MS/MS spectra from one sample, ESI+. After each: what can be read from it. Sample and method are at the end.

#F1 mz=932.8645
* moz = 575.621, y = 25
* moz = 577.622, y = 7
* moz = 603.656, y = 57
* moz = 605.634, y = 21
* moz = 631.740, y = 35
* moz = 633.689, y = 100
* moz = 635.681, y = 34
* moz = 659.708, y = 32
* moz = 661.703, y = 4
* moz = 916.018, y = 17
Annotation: Best ion formula, uncertain: C59H114NO6+. A better scan would help confirm this. Eluted at 29.5 min.

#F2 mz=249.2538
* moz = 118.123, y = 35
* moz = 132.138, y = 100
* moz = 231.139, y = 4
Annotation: Low-mass fragments fit 132.138 C7H18NO+, 118.123 C6H16NO+. No confident formula. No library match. Eluted at 29.6 min.

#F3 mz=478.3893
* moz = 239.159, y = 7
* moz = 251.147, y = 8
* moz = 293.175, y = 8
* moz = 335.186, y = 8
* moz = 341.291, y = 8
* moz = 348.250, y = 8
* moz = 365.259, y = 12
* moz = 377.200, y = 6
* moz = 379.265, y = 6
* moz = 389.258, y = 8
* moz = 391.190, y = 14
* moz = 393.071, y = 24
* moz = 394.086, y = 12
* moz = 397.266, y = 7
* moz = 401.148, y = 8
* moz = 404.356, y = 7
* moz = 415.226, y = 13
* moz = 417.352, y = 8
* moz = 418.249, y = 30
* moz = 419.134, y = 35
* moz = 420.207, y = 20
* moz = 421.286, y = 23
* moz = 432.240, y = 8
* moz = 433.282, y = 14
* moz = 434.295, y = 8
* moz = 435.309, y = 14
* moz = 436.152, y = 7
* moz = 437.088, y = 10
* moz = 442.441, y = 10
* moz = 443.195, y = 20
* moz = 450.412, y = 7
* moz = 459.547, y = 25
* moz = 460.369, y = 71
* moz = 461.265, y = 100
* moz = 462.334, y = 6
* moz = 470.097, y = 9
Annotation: Best ion formula, uncertain: C29H52NO4+. A better scan would help confirm this. Eluted at 29.7 min.

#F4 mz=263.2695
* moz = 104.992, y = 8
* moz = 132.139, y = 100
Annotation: Best ion formula, uncertain: C14H35N2O2+. Eluted at 29.8 min.
Peaks: 132.139 C7H18NO+

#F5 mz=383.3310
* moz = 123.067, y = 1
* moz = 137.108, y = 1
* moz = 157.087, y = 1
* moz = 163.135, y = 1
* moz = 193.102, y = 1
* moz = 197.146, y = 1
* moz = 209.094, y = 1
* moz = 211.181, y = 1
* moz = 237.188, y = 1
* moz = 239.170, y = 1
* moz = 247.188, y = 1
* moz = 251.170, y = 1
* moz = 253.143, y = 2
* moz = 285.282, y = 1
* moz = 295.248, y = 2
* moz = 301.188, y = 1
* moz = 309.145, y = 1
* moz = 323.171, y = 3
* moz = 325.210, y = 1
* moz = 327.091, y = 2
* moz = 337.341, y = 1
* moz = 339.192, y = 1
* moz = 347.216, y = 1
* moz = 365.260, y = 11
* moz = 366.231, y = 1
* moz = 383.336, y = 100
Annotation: Low-mass fragments fit 137.108 C8H13N2+, 123.067 C5H7N4+. No confident formula. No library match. Eluted at 29.9 min.

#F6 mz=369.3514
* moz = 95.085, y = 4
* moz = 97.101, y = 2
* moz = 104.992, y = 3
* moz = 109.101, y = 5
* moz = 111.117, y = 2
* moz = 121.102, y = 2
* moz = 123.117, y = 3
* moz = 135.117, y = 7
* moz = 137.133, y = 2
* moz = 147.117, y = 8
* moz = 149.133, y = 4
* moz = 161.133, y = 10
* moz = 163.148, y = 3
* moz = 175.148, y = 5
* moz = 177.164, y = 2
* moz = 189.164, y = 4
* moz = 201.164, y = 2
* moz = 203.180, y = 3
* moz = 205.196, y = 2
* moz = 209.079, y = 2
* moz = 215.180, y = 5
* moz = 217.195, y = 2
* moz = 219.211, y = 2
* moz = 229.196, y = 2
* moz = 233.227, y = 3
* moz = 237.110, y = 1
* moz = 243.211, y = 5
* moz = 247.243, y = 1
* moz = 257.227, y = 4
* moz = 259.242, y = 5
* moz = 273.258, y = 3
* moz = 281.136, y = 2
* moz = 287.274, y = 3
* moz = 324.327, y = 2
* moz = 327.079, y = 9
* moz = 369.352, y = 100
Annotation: [M+H-H2O]+ of C27H46O; best candidate, uncertain: Cholesterol, CC(C)CCCC(C)C1CCC2C3CC=C4CC(O)CCC4(C)C3CCC12C. Class: Steroids and steroid derivatives. Eluted at 29.9 min.
Peaks: 95.085 C7H11+ | 97.101 C7H13+ | 109.101 C8H13+ | 111.117 C8H15+ | 121.102 C9H13+ | 123.117 C9H15+ | 135.117 C10H15+ | 137.133 C10H17+ | 147.117 C11H15+ | 149.133 C11H17+ | 161.133 C12H17+ | 163.148 C12H19+ | 175.148 C13H19+ | 177.164 C13H21+ | 189.164 C14H21+ | 201.164 C15H21+ | 203.180 C15H23+ | 205.196 C15H25+ | 215.180 C16H23+ | 217.195 C16H25+ | 219.211 C16H27+ | 229.196 C17H25+ | 233.227 C17H29+ | 243.211 C18H27+ | 247.243 C18H31+ | 257.227 C19H29+ | 259.242 C19H31+ | 273.258 C20H33+ (C7H12 lost) | 287.274 C21H35+ (C6H10 lost) | 369.352 C27H45+ precursor
Possible structures for C27H46O [M+H-H2O]+ (probability): Cholesterol, CC(C)CCCC(C)C1CCC2C3CC=C4CC(O)CCC4(C)C3CCC12C 60% | none of these 40%

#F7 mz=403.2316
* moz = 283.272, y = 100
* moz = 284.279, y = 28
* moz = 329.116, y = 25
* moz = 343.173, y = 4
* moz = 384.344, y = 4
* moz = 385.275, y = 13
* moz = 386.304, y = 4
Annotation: Best ion formula, uncertain: C20H35O8+. A better scan would help confirm this. Some main peaks are unassigned, so the spectrum may be mixed. Eluted at 29.9 min.

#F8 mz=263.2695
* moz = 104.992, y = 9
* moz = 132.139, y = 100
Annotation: Best ion formula, uncertain: C14H35N2O2+. Eluted at 30.2 min.
Peaks: 132.139 C7H18NO+

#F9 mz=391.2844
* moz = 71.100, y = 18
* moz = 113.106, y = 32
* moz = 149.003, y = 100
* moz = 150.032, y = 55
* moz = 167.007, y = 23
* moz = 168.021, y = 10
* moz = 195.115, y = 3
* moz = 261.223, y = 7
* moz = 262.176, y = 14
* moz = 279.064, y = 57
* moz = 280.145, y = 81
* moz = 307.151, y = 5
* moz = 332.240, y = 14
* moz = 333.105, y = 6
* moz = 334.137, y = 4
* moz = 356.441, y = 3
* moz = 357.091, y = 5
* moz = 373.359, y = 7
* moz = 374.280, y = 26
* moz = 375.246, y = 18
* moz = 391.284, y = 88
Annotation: Best ion formula, uncertain: C24H39O4+. A better scan would help confirm this. Some main peaks are unassigned, so the spectrum may be mixed. Eluted at 30.2 min.

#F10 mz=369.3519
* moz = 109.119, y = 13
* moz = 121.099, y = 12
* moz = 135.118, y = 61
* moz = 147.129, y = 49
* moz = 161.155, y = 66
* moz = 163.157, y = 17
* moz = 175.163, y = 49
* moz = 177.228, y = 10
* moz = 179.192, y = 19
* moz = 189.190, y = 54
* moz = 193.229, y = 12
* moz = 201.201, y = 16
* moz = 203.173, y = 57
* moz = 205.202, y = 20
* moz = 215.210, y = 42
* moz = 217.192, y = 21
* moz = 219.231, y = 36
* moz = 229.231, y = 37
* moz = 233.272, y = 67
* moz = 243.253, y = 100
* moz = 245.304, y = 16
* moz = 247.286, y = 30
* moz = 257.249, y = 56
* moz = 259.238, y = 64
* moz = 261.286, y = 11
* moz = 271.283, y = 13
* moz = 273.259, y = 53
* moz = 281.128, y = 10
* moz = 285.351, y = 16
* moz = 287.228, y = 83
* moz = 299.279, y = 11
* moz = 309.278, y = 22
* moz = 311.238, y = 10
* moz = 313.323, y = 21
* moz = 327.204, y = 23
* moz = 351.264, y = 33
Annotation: Best ion formula, uncertain: C27H45+. A better scan would help confirm this. Some main peaks are unassigned, so the spectrum may be mixed. Eluted at 30.4 min.

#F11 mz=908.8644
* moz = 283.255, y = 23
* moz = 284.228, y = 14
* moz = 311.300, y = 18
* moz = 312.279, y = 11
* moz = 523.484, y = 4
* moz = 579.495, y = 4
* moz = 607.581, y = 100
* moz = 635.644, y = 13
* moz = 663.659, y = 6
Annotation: Best ion formula, uncertain: C57H114NO6+. Eluted at 30.5 min.

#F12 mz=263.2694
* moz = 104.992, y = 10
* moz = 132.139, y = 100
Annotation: Best ion formula, uncertain: C14H35N2O2+. Eluted at 30.6 min.
Peaks: 132.139 C7H18NO+

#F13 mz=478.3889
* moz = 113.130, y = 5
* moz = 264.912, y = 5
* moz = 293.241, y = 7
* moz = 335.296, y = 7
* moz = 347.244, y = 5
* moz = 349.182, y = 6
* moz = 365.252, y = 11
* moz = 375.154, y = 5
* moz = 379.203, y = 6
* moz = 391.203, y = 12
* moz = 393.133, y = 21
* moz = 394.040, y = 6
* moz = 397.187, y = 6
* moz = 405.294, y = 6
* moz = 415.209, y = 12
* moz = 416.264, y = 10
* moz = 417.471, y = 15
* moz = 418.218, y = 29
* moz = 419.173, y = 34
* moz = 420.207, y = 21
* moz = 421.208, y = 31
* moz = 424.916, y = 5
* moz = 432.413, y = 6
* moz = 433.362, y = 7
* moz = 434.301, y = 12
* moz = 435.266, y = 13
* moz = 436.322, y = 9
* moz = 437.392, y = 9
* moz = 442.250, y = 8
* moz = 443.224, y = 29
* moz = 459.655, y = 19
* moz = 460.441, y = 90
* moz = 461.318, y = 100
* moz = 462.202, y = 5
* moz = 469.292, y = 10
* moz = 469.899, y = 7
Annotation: Best ion formula, uncertain: C29H52NO4+. Eluted at 30.7 min.

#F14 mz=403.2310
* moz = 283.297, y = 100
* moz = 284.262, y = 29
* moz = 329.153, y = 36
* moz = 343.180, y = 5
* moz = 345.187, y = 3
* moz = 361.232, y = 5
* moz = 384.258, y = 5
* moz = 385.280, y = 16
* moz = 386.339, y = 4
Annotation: Best ion formula, uncertain: C20H35O8+. A better scan would help confirm this. Some main peaks are unassigned, so the spectrum may be mixed. Eluted at 30.9 min.

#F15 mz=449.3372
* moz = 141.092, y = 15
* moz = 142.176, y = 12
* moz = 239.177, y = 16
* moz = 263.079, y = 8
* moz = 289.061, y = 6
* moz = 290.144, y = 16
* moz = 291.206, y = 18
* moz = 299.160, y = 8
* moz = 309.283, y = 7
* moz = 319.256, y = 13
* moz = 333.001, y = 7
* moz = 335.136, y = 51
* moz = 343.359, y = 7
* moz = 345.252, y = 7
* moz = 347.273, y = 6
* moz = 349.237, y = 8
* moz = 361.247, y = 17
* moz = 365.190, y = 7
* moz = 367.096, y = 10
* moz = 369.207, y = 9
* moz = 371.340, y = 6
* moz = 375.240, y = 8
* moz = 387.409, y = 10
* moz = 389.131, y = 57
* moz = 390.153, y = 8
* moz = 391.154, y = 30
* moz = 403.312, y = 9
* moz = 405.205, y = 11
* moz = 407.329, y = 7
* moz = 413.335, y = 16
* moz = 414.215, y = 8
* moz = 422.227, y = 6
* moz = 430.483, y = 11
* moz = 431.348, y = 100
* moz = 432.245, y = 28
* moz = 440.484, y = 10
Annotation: Best ion formula, uncertain: C26H45N2O4+. A better scan would help confirm this. Eluted at 30.9 min.

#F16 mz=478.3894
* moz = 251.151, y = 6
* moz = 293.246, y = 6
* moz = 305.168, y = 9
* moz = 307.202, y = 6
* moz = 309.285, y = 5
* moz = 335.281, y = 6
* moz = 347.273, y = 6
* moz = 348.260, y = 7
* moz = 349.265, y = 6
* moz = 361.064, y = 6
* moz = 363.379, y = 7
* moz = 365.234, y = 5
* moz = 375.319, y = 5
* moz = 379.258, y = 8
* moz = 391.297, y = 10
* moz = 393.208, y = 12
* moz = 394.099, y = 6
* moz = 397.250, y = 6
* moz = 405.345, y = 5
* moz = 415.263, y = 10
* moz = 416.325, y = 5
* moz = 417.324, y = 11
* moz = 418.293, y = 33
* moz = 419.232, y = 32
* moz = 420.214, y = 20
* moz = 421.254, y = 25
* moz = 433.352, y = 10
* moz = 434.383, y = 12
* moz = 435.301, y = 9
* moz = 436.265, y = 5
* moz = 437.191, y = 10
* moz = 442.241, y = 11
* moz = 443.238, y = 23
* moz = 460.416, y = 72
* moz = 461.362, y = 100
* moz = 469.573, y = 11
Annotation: Best ion formula, uncertain: C29H52NO4+. Eluted at 31.2 min.

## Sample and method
Acquired on: LTQ Velos ETD
Study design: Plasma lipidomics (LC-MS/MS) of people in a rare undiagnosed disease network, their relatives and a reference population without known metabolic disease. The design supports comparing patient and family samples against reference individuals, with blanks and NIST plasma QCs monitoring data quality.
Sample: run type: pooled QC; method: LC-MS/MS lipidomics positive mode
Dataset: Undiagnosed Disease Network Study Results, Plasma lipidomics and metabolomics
